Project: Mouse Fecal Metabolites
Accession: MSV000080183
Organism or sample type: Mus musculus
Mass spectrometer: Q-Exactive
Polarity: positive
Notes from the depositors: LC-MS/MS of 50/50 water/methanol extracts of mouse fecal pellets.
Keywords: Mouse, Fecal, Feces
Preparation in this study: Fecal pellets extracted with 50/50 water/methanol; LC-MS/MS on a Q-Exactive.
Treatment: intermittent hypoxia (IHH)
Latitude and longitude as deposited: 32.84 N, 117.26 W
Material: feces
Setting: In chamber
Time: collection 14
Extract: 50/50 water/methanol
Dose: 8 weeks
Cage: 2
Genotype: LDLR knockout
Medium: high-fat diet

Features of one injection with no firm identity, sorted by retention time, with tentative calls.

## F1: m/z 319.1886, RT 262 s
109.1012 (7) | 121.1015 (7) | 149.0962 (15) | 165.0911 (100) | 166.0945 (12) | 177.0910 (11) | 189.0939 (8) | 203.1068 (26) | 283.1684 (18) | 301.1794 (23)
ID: C19H27O4+; most likely C19H26O4 as [M+H]+. No structure assigned. Confidence 0.84.
Assigned peaks: 109.1012 C8H13+; 121.1015 C9H13+; 149.0962 C10H13O+; 165.0911 C10H13O2+; 177.0910 C11H13O2+; 203.1068 C13H15O2+; 283.1684 C19H23O2+ (loss of 2 H2O); 301.1794 C19H25O3+ (loss of H2O)
Chance of each structure for C19H26O4 [M+H]+: Cc1c(C)c2c(c(C)c1O)C=CC(C)(CCCC(C)C(=O)O)O2 (in silico), p=0.12; other, p=0.88

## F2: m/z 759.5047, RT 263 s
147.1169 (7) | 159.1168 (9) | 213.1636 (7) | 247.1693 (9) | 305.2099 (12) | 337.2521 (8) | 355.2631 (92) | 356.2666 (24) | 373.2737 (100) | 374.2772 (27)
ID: By mass alone: 159.1168 C12H15+, 147.1169 C11H15+.

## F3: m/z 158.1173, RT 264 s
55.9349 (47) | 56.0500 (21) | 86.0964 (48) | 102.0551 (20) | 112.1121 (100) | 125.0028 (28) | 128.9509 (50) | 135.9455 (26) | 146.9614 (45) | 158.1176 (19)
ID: C8H16NO2+; most likely C8H15NO2 as [M+H]+. No structure assigned.

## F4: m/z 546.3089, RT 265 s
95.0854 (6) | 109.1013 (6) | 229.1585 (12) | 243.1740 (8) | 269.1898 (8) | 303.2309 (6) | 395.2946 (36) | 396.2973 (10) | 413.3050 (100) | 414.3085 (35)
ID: Ion formula probably C27H48NO8S+.

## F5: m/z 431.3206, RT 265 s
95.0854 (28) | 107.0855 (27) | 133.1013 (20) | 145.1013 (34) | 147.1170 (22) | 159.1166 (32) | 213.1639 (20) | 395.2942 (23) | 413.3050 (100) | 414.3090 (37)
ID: Ion formula probably C23H44NO6+. What was isolated is the M+1 isotope of that ion. Confidence 0.57.

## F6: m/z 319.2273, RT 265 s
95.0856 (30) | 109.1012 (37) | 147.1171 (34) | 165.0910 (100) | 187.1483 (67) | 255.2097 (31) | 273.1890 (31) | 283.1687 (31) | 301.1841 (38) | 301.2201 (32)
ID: Composition C20H31O3+; not identified further. This scan alone may not settle the call. Confidence 0.98.
Assigned peaks: 95.0856 C7H11+; 109.1012 C8H13+; 147.1171 C11H15+; 165.0910 C10H13O2+; 187.1483 C14H19+; 255.2097 C19H27+ (loss of CH2O2 + H2O)
Chance of each structure for C20H30O3 [M+H]+: Isosteviol, CC12CCC3C(CCC4C(C)(C(=O)O)CCCC34C)(CC1=O)C2, p=0.17; 7alpha-Hydroxykaur-16-en-19-oic acid, C=C1CC23CC1CCC2C1(C)CCCC(C)(C(=O)O)C1CC3O, p=0.10; C=CC1(C)C=C2CCC3C(C)(C(=O)O)CCCC3(C)C2CC1O, p=0.08; 7beta-Hydroxy-15-beyeren-19-oic acid, CC12C=CC3(C1)C(O)CC1C(C)(C(=O)O)CCCC1(C)C3CC2, p=0.05; Steviol, C=C1CC23CCC4C(C)(C(=O)O)CCCC4(C)C2CCC1(O)C3, p=0.04; other, p=0.56

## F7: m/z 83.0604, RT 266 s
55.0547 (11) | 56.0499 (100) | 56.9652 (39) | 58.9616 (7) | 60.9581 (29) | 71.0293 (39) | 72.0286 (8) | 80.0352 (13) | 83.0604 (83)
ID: Composition C4H7N2+; not identified further. This scan alone may not settle the call.

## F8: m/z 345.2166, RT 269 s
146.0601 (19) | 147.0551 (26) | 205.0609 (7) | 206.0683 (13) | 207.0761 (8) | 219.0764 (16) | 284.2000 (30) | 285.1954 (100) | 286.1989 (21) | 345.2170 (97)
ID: C20H29N2O3+; most likely C20H28N2O3 as [M+H]+. No structure assigned. Confidence 0.86.
Assigned peaks: 146.0601 C9H8NO+; 147.0551 C8H7N2O+; 205.0609 C10H9N2O3+; 207.0761 C10H11N2O3+; 219.0764 C11H11N2O3+; 284.2000 C19H26NO+ (loss of CH3NO2); 285.1954 C18H25N2O+ (loss of C2H4O2); 345.2170 C20H29N2O3+ (precursor)
